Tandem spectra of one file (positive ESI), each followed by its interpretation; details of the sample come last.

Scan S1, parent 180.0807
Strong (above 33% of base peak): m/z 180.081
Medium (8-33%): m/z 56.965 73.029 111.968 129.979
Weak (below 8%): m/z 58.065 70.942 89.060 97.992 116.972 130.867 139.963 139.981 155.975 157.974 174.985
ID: Low-mass fragments fit 89.060 C4H9O2+, 73.029 C3H5O2+, 58.065 C3H8N+. Retention 1.9 min.

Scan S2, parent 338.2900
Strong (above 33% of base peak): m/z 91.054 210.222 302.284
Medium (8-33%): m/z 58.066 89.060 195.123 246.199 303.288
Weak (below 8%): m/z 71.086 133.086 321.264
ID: Composition C17H40NO5+; not identified further. Likely class: Organooxygen compounds. This scan alone may not settle the call. Confidence 0.95. Retention 4.1 min.
Peaks: 321.264 C17H37O5+ | 210.222 C14H28N+ | 195.123 C8H19O5+ | 91.054 C7H7+

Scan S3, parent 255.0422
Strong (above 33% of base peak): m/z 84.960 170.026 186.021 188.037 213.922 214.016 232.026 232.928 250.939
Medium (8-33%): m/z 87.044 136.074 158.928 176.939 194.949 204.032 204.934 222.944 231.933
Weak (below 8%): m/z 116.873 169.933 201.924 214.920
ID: Reads as iron adduct ion (FeC10H14N3Na+). This scan alone may not settle the call. Confidence 0.70. Retention 1.0 min.

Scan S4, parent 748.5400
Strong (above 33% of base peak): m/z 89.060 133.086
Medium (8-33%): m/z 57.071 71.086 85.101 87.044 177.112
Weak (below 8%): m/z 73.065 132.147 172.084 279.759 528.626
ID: [M+NH4]+ of C36H74O14; a weak lead is CCCCCCCCCCOCCOCCOCCOCCOCCOCCOCCOCCOCCOCCOCCOCCOCCO or something close to it. Likely class: Organooxygen compounds. Confidence 0.60. Retention 4.4 min.
Peaks: 177.112 C8H17O4+ | 133.086 C6H13O3+ | 89.060 C4H9O2+ | 87.044 C4H7O2+ | 85.101 C6H13+ | 73.065 C4H9O+ | 71.086 C5H11+ | 57.071 C4H9+
Candidates for C36H74O14 [M+NH4]+, with the chance of each: CCCCCCCCCCOCCOCCOCCOCCOCCOCCOCCOCCOCCOCCOCCOCCOCCO, p=0.60 | not listed, p=0.40

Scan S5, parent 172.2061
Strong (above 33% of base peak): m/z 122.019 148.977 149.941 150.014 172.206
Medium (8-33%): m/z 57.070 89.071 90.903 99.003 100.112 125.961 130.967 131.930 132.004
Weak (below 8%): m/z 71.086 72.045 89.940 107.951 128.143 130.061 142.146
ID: Best ion formula, uncertain: C11H26N+. Much of the strong signal is not assigned to this ion. Retention 3.1 min.

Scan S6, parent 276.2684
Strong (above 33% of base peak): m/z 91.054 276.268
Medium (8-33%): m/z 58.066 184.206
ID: [M]+ of C19H34N; probably Benzyl-dimethyl-decylammonium, CCCCCCCCCC[N+](C)(C)Cc1ccccc1 or a near isomer. Likely class: Benzene and substituted derivatives. Confidence 0.76. Retention 3.9 min.
Peaks: 276.268 precursor | 184.206 C12H26N+ | 91.054 C7H7+ | 58.066 C3H8N+
Candidates for C19H34N [M]+, with the chance of each: Benzyl-dimethyl-decylammonium, CCCCCCCCCC[N+](C)(C)Cc1ccccc1, p=0.76 | not listed, p=0.24

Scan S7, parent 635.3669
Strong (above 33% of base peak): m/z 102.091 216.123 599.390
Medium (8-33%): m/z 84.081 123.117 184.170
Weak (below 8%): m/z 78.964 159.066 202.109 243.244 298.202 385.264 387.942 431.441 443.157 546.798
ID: Neutral losses: HCl to 599.390. Low-mass fragments fit 123.117 C9H15+, 102.091 C5H12NO+, 84.081 C5H10N+. Possible markers: 84.081 (lysine or pipecolate immonium). Retention 2.3 min.

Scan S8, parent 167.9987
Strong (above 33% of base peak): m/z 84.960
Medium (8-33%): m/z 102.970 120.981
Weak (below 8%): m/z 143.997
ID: Likely inorganic or metal-containing ion. Confidence 0.80. Retention 1.8 min.

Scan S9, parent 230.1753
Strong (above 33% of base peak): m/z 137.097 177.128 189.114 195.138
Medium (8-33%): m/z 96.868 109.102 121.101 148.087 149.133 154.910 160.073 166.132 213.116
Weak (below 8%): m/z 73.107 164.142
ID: Ion C12H24NO3+, likely [M+NH4]+ of C12H20O3; structure open. Confidence 0.89. Retention 2.9 min.
Peaks: 195.138 C12H19O2+ | 177.128 C12H17O+ | 149.133 C11H17+ | 137.097 C9H13O+ | 121.101 C9H13+ | 109.102 C8H13+

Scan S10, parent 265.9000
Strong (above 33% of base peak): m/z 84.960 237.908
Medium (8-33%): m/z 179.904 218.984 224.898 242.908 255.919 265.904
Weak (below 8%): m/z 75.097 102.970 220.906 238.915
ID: Likely inorganic or metal-containing ion. Confidence 0.80. Retention 0.4 min.

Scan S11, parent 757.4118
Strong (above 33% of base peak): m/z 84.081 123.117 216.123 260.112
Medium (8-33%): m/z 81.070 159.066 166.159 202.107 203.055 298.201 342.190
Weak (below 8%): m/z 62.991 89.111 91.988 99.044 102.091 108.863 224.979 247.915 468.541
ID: Low-mass fragments fit 166.159 C11H20N+, 159.066 C7H11O4+, 123.117 C9H15+, 102.091 C5H12NO+, 84.081 C5H10N+, 81.070 C6H9+. Possible markers: 84.081 (lysine or pipecolate immonium). Ranked ion formulas (unconfirmed): C37H61N2O14+ (score 0.18, explains 77%). Retention 2.4 min.

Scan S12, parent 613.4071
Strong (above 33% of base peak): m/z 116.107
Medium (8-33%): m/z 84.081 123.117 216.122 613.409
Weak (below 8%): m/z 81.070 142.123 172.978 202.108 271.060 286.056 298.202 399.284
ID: Ion C32H57N2O9+, likely [M+H]+ of C32H56N2O9; structure open. Confidence 0.76. Retention 2.5 min.
Peaks: 613.409 precursor | 298.202 C16H28NO4+ | 216.122 C10H18NO4+ | 123.117 C9H15+ | 116.107 C6H14NO+ | 84.081 C5H10N+

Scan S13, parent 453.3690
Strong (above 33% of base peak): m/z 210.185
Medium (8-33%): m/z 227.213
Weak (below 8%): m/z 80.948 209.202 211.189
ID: Best ion formula, uncertain: C26H49N2O4+. This scan alone may not settle the call. Confidence 0.83. Retention 3.7 min.
Peaks: 227.213 C13H27N2O+ | 210.185 C13H24NO+ | 209.202 C13H25N2+

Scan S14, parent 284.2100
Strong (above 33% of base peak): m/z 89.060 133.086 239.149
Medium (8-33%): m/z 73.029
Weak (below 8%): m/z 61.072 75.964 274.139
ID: Low-mass fragments fit 73.029 C3H5O2+. Retention 0.8 min.

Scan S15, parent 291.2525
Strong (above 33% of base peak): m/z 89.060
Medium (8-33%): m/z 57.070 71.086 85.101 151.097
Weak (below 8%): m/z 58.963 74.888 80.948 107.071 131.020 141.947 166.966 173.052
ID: [M+H]+ of C16H34O4; probably 2-[2-(2-decoxyethoxy)ethoxy]ethanol, CCCCCCCCCCOCCOCCOCCO or a near isomer. Likely class: Organooxygen compounds. Confidence 0.72. Retention 4.4 min.
Peaks: 151.097 C6H15O4+ | 107.071 C4H11O3+ | 85.101 C6H13+ | 71.086 C5H11+ | 57.070 C4H9+
Candidates for C16H34O4 [M+H]+, with the chance of each: 2-[2-(2-decoxyethoxy)ethoxy]ethanol, CCCCCCCCCCOCCOCCOCCO, p=0.72 | not listed, p=0.28

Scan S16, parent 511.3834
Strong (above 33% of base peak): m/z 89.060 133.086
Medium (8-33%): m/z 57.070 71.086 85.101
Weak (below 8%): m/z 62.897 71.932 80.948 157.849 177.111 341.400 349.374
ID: [M+H]+ of C26H54O9; a weak lead is CCCCCCCCCCOCCOCCOCCOCCOCCOCCOCCOCCO or something close to it. Likely class: Organooxygen compounds. Confidence 0.60. Retention 4.4 min.
Peaks: 133.086 C6H13O3+ | 89.060 C4H9O2+ | 85.101 C6H13+ | 71.086 C5H11+ | 57.070 C4H9+
Candidates for C26H54O9 [M+H]+, with the chance of each: CCCCCCCCCCOCCOCCOCCOCCOCCOCCOCCOCCO, p=0.60 | not listed, p=0.40

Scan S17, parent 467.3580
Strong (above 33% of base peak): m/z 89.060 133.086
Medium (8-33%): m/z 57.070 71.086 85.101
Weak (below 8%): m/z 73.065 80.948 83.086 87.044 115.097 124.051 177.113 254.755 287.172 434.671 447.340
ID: [M+H]+ of C24H50O8; a weak lead is CCCCCCCCCCOCCOCCOCCOCCOCCOCCOCCO or something close to it. Likely class: Organooxygen compounds. Confidence 0.56. Retention 4.4 min.
Peaks: 177.113 C8H17O4+ | 133.086 C6H13O3+ | 89.060 C4H9O2+ | 87.044 C4H7O2+ | 85.101 C6H13+ | 71.086 C5H11+ | 57.070 C4H9+
Candidates for C24H50O8 [M+H]+, with the chance of each: CCCCCCCCCCOCCOCCOCCOCCOCCOCCOCCO, p=0.56 | not listed, p=0.44

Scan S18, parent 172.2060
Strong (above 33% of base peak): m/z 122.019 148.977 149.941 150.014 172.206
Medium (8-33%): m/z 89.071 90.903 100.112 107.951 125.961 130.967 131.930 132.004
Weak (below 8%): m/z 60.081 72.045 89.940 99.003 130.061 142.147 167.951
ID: Best ion formula, uncertain: C11H26N+. Much of the strong signal is not assigned to this ion. Retention 2.6 min.

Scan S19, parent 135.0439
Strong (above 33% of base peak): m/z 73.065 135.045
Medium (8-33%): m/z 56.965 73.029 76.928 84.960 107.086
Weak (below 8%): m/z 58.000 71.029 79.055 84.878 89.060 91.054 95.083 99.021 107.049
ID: Best ion formula, uncertain: C8H7O2+. Retention 1.9 min.

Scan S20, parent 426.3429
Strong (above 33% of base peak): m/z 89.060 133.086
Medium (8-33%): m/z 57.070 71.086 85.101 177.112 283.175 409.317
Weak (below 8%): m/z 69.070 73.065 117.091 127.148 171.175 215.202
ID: [M+NH4]+ of C21H44O7; a weak lead is CCCCCCCCCOCCOCCOCCOCCOCCOCCO or something close to it. Likely class: Organooxygen compounds. Confidence 0.51. Retention 4.1 min.
Peaks: 409.317 C21H45O7+ | 283.175 C12H27O7+ | 215.202 C13H27O2+ | 177.112 C8H17O4+ | 133.086 C6H13O3+ | 89.060 C4H9O2+ | 85.101 C6H13+ | 73.065 C4H9O+ | 71.086 C5H11+ | 57.070 C4H9+
Candidates for C21H44O7 [M+NH4]+, with the chance of each: CCCCCCCCCOCCOCCOCCOCCOCCOCCO, p=0.37 | CC(C)CCCCCCOCCOCCOCCOCCOCCOCCO (in silico), p=0.04 | not listed, p=0.59

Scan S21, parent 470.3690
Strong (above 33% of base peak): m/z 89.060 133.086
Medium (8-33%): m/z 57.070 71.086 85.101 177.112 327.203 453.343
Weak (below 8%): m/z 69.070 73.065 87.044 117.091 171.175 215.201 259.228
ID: [M+NH4]+ of C23H48O8; a weak lead is CCCCCCCCCOCCOCCOCCOCCOCCOCCOCCO or something close to it. Likely class: Organooxygen compounds. Confidence 0.52. Retention 4.1 min.
Peaks: 453.343 C23H49O8+ | 327.203 C14H31O8+ | 215.201 C13H27O2+ | 177.112 C8H17O4+ | 171.175 C11H23O+ | 133.086 C6H13O3+ | 117.091 C6H13O2+ | 89.060 C4H9O2+ | 85.101 C6H13+ | 73.065 C4H9O+ | 71.086 C5H11+ | 57.070 C4H9+
Candidates for C23H48O8 [M+NH4]+, with the chance of each: CCCCCCCCCOCCOCCOCCOCCOCCOCCOCCO, p=0.41 | CCC(C)CCCCCOCCOCCOCCOCCOCCOCCOCCO (in silico), p=0.03 | CC(C)CCCCCCOCCOCCOCCOCCOCCOCCOCCO (in silico), p=0.03 | not listed, p=0.53

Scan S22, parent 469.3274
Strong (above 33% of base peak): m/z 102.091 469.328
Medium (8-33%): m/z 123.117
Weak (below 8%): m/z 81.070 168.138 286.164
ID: Best ion formula, uncertain: C25H45N2O6+. Confidence 0.52. Retention 2.5 min.
Peaks: 469.328 precursor | 168.138 C10H18NO+ | 123.117 C9H15+ | 102.091 C5H12NO+ | 81.070 C6H9+

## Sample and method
Acquired on: Q Exactive
Study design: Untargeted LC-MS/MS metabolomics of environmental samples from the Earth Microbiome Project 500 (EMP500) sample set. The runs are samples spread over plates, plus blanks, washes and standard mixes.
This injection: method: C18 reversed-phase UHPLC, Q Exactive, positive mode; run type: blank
Project: EMP 500 Metabolomics
